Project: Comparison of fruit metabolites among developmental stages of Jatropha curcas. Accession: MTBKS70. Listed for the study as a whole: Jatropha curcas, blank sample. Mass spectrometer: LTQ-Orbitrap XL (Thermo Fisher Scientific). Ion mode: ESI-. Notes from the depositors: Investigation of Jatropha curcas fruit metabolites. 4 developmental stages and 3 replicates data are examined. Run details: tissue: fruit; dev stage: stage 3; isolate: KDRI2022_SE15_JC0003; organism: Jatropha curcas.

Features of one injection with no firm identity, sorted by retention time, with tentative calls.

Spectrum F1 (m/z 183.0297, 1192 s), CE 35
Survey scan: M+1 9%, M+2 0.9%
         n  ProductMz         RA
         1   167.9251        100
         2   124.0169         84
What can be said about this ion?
Tentative composition C8H7O5-. Much of the strong signal is not assigned to this ion.

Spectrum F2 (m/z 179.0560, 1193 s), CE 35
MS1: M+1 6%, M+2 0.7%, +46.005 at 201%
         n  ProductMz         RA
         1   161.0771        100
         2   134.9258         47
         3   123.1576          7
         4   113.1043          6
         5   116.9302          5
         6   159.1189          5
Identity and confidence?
Tentative composition C6H11O6-. This ion alone may not settle the call. Much of the strong signal is not assigned to this ion.

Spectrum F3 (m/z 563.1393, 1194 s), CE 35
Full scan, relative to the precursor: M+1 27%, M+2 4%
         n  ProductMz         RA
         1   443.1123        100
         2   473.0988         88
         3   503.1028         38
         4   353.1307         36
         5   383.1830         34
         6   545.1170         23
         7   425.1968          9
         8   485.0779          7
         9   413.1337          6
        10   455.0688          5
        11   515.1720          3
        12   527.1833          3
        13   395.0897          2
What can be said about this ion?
Ion formula C26H27O14-; adduct and structure open. A better scan would help confirm this. Much of the strong signal is not assigned to this ion.

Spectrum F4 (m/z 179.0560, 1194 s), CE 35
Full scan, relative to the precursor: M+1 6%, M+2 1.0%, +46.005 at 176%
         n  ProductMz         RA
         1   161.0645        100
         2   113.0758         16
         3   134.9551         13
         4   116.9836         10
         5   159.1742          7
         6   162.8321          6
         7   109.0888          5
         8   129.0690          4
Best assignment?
Tentative composition C6H11O6-. Much of the strong signal is not assigned to this ion.

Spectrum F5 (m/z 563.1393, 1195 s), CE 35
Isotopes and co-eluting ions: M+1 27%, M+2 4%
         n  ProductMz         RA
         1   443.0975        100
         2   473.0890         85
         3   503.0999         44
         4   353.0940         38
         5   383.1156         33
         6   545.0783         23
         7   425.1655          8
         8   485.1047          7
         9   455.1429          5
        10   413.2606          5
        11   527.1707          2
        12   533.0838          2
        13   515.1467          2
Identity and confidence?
Ion formula C26H27O14-; adduct and structure open. A better scan would help confirm this. (p = 0.94).
Peak formulas, by exact mass: 383.1156 = C21H19O7- | 443.0975 = C22H19O10- | 485.1047 = C24H21O11-

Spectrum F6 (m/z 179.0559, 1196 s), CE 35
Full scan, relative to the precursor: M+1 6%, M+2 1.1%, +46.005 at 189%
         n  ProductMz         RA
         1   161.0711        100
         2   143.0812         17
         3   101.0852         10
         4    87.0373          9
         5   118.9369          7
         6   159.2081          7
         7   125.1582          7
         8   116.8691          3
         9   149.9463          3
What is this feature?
Tentative composition C6H11O6-. This ion alone may not settle the call. Much of the strong signal is not assigned to this ion.

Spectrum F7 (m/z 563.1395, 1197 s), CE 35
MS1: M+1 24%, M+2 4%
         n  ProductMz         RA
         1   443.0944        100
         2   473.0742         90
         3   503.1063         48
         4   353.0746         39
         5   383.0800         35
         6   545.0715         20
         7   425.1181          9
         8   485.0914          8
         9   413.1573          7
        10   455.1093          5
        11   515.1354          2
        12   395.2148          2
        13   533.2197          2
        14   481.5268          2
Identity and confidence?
Ion formula C26H27O14-; adduct and structure open. A better scan would help confirm this. (p = 0.94).
Peak formulas, by exact mass: 353.0746 = C12H17O12- | 383.0800 = C20H15O8- | 413.1573 = C23H25O7- | 443.0944 = C22H19O10- | 473.0742 = C22H17O12- | 485.0914 = C20H21O14-

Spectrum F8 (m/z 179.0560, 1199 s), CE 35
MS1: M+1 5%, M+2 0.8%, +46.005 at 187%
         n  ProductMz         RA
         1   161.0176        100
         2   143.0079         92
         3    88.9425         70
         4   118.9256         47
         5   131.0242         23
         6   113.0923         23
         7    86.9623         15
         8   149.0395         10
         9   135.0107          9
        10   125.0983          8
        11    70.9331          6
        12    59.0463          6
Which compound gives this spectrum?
Tentative composition C6H11O6-. This ion alone may not settle the call. Much of the strong signal is not assigned to this ion.

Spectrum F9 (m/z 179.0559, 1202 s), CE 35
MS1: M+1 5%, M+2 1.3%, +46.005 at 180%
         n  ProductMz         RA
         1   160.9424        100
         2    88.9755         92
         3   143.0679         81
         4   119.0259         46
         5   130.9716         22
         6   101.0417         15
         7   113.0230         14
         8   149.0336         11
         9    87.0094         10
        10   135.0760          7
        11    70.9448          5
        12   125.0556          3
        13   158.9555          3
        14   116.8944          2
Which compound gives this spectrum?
Tentative composition C6H11O6-. This ion alone may not settle the call. Much of the strong signal is not assigned to this ion.

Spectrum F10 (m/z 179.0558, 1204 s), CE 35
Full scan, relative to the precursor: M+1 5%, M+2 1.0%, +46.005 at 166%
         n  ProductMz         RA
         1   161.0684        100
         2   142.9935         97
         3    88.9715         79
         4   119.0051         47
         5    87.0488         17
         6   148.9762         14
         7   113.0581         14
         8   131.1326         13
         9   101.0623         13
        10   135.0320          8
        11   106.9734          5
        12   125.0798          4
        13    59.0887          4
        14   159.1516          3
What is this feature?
Tentative composition C6H11O6-. This ion alone may not settle the call. Much of the strong signal is not assigned to this ion.

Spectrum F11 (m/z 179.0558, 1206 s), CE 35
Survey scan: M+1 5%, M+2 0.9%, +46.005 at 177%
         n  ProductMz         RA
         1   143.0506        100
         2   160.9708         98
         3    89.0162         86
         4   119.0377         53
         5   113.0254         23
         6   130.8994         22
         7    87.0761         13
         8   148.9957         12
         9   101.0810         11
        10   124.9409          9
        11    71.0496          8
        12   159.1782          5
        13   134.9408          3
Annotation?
Tentative composition C6H11O6-. This ion alone may not settle the call. Much of the strong signal is not assigned to this ion.

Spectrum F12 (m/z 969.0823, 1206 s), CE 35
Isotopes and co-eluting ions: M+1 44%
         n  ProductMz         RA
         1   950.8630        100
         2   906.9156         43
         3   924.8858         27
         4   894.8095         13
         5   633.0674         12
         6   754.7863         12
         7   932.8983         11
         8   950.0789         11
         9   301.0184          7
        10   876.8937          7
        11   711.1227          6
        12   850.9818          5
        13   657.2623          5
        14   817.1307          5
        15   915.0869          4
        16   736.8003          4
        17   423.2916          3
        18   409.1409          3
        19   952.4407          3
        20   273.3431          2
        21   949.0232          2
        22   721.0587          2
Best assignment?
Tentative composition C41H29O28-. Much of the strong signal is not assigned to this ion.

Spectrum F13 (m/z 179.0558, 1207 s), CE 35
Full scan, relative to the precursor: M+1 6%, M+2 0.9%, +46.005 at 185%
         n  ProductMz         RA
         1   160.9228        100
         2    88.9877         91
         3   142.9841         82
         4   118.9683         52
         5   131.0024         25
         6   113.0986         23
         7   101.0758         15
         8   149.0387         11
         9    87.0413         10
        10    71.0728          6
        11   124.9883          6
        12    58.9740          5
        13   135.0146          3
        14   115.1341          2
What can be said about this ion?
Tentative composition C6H11O6-. This ion alone may not settle the call. Much of the strong signal is not assigned to this ion.

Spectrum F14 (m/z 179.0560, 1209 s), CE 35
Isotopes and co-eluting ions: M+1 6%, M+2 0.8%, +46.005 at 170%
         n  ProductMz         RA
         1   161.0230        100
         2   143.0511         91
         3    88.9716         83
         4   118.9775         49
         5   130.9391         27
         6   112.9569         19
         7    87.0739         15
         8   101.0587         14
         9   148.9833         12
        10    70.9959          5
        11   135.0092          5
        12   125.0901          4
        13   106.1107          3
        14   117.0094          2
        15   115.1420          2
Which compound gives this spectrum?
Tentative composition C6H11O6-. This ion alone may not settle the call. Much of the strong signal is not assigned to this ion.

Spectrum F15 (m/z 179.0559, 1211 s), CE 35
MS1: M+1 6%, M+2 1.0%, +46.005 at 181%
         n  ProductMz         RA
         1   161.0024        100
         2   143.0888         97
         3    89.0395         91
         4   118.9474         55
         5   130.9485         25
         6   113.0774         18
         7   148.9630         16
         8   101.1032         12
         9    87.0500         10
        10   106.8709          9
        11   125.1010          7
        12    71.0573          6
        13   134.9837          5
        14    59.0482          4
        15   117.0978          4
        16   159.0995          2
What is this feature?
Tentative composition C6H11O6-. This ion alone may not settle the call. Much of the strong signal is not assigned to this ion.

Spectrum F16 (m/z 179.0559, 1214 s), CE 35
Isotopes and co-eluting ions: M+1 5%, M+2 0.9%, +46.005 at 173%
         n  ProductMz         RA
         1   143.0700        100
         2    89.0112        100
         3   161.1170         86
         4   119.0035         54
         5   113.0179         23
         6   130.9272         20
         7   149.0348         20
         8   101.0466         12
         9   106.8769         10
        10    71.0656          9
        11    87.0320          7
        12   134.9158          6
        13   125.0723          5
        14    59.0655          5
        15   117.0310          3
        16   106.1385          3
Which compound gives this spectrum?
Tentative composition C6H11O6-. This ion alone may not settle the call. Much of the strong signal is not assigned to this ion.

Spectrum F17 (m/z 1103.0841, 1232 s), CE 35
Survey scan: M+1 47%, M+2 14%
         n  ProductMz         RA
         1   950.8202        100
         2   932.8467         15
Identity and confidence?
Tentative composition C48H31O31-. A better scan would help confirm this. Much of the strong signal is not assigned to this ion.

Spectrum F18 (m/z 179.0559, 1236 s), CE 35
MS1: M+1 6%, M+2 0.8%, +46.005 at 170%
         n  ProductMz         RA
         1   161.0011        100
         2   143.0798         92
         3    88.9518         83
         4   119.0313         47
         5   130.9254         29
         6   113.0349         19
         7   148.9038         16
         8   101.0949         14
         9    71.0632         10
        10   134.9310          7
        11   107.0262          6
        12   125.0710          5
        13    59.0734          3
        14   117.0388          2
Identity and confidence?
Tentative composition C6H11O6-. A better scan would help confirm this. Much of the strong signal is not assigned to this ion.

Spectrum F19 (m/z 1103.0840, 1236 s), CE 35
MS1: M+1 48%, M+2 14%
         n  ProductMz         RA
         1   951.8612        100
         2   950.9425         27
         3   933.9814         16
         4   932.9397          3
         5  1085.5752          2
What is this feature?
Tentative composition C48H31O31-. A better scan would help confirm this. Much of the strong signal is not assigned to this ion.

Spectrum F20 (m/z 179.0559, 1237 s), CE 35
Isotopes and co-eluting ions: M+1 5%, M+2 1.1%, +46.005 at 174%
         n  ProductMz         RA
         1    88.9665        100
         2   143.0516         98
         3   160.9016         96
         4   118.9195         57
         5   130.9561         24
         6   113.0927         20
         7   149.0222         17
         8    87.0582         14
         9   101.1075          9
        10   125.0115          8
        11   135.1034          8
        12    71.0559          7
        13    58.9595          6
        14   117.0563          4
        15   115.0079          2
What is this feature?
Tentative composition C6H11O6-. A better scan would help confirm this. Much of the strong signal is not assigned to this ion.

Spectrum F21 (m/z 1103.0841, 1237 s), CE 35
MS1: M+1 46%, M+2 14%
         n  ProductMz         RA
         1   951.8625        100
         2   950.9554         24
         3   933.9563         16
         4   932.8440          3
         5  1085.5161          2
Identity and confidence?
Tentative composition C48H31O31-. A better scan would help confirm this. Much of the strong signal is not assigned to this ion.

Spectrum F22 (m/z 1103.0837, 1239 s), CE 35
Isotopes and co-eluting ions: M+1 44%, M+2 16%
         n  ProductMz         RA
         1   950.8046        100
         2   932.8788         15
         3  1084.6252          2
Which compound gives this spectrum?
Tentative composition C48H31O31-. A better scan would help confirm this. Much of the strong signal is not assigned to this ion.
